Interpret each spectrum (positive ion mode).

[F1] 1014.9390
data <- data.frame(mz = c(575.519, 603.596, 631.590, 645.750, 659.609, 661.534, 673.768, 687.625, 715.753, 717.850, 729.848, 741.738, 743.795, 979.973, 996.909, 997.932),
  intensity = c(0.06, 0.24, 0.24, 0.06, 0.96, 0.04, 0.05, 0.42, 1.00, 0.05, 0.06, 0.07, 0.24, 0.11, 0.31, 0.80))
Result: Best ion formula, uncertain: C65H124NO6+. Likely class: Glycerolipids. Confidence 0.85. tR 31.1 min.
Annotated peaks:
  631.590 = C41H77NO3+•
  687.625 = C45H83O4+
  743.795 = C52H103O+
  996.909 = C65H120O6+•
  997.932 = C65H123NO5+•

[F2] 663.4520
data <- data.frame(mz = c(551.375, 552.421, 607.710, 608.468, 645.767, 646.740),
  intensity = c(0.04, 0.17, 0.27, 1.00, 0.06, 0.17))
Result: The ion is C42H64O4P+. A better scan would help confirm this. Some main peaks are unassigned, so the spectrum may be mixed. tR 31.1 min.

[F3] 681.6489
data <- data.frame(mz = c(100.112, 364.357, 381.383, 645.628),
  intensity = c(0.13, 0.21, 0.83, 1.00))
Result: [M+H]+ of C42H84N2O4; a weak lead is CCCCCCC(O)CCCCCCCCCCC(=O)NCCCCCCNC(=O)CCCCCCCCCCC(O)CCCCCC or something close to it. Confidence 0.58. tR 31.3 min.
Possible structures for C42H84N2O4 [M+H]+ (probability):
  CCCCCCC(O)CCCCCCCCCCC(=O)NCCCCCCNC(=O)CCCCCCCCCCC(O)CCCCCC: 58%
  something else: 42%
Annotated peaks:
  100.112 = C6H14N+
  364.357 = C24H46NO+
  381.383 = C24H49N2O+
  645.628 = C42H81N2O2+ (2 H2O lost)

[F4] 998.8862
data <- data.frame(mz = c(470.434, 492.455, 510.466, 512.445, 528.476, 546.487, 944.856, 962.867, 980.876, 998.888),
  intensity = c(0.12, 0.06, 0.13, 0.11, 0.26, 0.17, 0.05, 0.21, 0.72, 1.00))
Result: Neutral losses: H2O to 980.876, 2 H2O to 962.867. tR 31.4 min.

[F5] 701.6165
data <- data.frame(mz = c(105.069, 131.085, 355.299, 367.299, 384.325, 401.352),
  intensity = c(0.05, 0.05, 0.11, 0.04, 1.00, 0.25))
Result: [M+H]+ of C44H80N2O4; a weak lead is CCCCCCC(O)CCCCCCCCCCC(=O)NCc1cccc(CNC(=O)CCCCCCCCCCC(O)CCCCCC)c1 or something close to it. Confidence 0.54. tR 31.7 min.
Possible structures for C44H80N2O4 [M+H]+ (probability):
  CCCCCCC(O)CCCCCCCCCCC(=O)NCc1cccc(CNC(=O)CCCCCCCCCCC(O)CCCCCC)c1: 54%
  something else: 46%
Annotated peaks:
  105.069 = C8H9+
  131.085 = C10H11+
  355.299 = C25H39O+
  367.299 = C26H39O+
  384.325 = C26H42NO+
  401.352 = C26H45N2O+

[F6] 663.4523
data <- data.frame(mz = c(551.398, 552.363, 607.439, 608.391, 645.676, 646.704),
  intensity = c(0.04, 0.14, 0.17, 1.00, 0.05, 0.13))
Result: The ion is C42H64O4P+. A better scan would help confirm this. Some main peaks are unassigned, so the spectrum may be mixed. tR 31.9 min.

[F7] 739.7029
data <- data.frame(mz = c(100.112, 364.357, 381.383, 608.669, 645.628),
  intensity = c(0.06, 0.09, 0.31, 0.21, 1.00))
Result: Tentative formulas, best first: C49H91N2O2+ (83% of fragment height). If C49H91N2O2+: fragments: 645.628 C42H81N2O2+, 608.669 C41H86NO+, 381.383 C24H49N2O+, 364.357 C24H46NO+, 100.112 C6H14N+. tR 31.9 min.

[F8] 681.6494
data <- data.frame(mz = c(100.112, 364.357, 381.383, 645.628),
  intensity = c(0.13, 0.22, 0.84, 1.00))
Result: [M+H]+ of C42H84N2O4; a weak lead is CCCCCCC(O)CCCCCCCCCCC(=O)NCCCCCCNC(=O)CCCCCCCCCCC(O)CCCCCC or something close to it. Likely class: Fatty Acyls. Confidence 0.58. tR 32.0 min.
Possible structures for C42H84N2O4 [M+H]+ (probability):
  CCCCCCC(O)CCCCCCCCCCC(=O)NCCCCCCNC(=O)CCCCCCCCCCC(O)CCCCCC: 58%
  something else: 42%
Annotated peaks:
  100.112 = C6H14N+
  364.357 = C24H46NO+
  381.383 = C24H49N2O+
  645.628 = C42H81N2O2+ (2 H2O lost)

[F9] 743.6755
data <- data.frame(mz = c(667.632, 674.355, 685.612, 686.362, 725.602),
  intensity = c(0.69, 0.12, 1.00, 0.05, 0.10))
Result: Best ion formula, uncertain: C49H88N2NaO+. A better scan would help confirm this. Confidence 0.80. tR 32.1 min.
Annotated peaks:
  685.612 = C46H80NNaO+•

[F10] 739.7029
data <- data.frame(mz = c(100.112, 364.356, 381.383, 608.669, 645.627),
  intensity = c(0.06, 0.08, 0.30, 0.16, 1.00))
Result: Tentative formulas, best first: C49H91N2O2+ (80% of fragment height). If C49H91N2O2+: fragments: 645.627 C42H81N2O2+, 608.669 C41H86NO+, 381.383 C24H49N2O+, 364.356 C24H46NO+, 100.112 C6H14N+. tR 32.3 min.

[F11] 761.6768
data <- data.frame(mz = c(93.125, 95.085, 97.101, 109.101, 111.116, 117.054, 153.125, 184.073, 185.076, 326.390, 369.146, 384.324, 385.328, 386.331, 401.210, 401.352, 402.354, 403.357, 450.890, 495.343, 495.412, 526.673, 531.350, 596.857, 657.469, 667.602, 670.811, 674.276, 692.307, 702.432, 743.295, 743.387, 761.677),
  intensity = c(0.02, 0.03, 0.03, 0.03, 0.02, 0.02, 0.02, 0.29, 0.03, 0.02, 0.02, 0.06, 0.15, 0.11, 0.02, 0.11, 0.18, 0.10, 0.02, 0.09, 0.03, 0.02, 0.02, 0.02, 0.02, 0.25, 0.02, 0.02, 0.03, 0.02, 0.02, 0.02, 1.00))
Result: Fragments with one fitting formula: 117.054 C5H9O3+, 111.116 C8H15+, 109.101 C8H13+, 97.101 C7H13+, 95.085 C7H11+. tR 32.5 min.

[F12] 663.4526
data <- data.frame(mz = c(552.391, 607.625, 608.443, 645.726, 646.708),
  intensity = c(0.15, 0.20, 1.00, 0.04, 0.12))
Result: The ion is C42H64O4P+. A better scan would help confirm this. Some main peaks are unassigned, so the spectrum may be mixed. tR 32.6 min.

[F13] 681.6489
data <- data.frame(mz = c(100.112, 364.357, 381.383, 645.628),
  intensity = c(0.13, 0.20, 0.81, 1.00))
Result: [M+H]+ of C42H84N2O4; a weak lead is CCCCCCC(O)CCCCCCCCCCC(=O)NCCCCCCNC(=O)CCCCCCCCCCC(O)CCCCCC or something close to it. Confidence 0.58. tR 32.6 min.
Possible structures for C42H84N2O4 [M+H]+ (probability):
  CCCCCCC(O)CCCCCCCCCCC(=O)NCCCCCCNC(=O)CCCCCCCCCCC(O)CCCCCC: 58%
  something else: 42%
Annotated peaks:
  100.112 = C6H14N+
  364.357 = C24H46NO+
  381.383 = C24H49N2O+
  645.628 = C42H81N2O2+ (2 H2O lost)

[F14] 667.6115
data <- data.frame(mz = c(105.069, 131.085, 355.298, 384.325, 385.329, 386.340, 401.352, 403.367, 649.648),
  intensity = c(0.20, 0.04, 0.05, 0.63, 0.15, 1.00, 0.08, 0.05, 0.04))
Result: C44H79N2O2+; most likely C44H78N2O2 as [M+H]+. No structure assigned. Confidence 0.74. tR 32.7 min.
Possible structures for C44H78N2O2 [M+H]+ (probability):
  CCCCCCCCC=CCCCCCCCC(=O)NCc1cccc(CNC(=O)CCCCCCCCCCCCCCCCC)c1 (in silico): 11%
  CCCCCCCCC=CCCCCCCCC(=O)NCc1ccc(CNC(=O)CCCCCCCCCCCCCCCCC)cc1 (in silico): 6%
  something else: 83%
Annotated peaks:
  105.069 = C8H9+
  131.085 = C10H11+
  355.298 = C25H39O+
  384.325 = C26H42NO+
  386.340 = C26H44NO+
  401.352 = C26H45N2O+
  403.367 = C26H47N2O+

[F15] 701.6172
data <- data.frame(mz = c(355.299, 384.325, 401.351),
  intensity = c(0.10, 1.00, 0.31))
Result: [M+H]+ of C44H80N2O4; a weak lead is CCCCCCC(O)CCCCCCCCCCC(=O)NCc1cccc(CNC(=O)CCCCCCCCCCC(O)CCCCCC)c1 or something close to it. Confidence 0.53. tR 32.7 min.
Possible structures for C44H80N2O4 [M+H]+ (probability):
  CCCCCCC(O)CCCCCCCCCCC(=O)NCc1cccc(CNC(=O)CCCCCCCCCCC(O)CCCCCC)c1: 53%
  something else: 47%
Annotated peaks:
  355.299 = C25H39O+
  384.325 = C26H42NO+
  401.351 = C26H45N2O+

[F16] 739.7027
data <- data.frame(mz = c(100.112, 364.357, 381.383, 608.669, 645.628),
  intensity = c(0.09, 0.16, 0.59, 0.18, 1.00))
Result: Tentative formulas, best first: C49H91N2O2+ (85% of fragment height). If C49H91N2O2+: assigned ions: 645.628 C42H81N2O2+, 608.669 C41H86NO+, 381.383 C24H49N2O+, 364.357 C24H46NO+, 100.112 C6H14N+. tR 33.0 min.

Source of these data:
Source given for the study: soil microbial community
Acquired on: LTQ Orbitrap Velos Pro
Study design: Arid grassland soil was dried at 45 C for 7 days to simulate summer drought, then wet to 19% water content. The soil lipidome was profiled over the first 180 min after wet-up, compared with the dry soil at 0 min.
Preparation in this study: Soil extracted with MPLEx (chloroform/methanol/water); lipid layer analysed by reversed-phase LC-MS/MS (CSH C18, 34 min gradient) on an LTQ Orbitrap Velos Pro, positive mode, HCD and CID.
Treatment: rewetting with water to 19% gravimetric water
Time: 10 min after wet-up
Material: arid grassland soil
Method: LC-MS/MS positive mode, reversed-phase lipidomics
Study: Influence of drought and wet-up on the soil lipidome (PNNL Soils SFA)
Keywords: soil lipidomics, drought, wet-up
Repository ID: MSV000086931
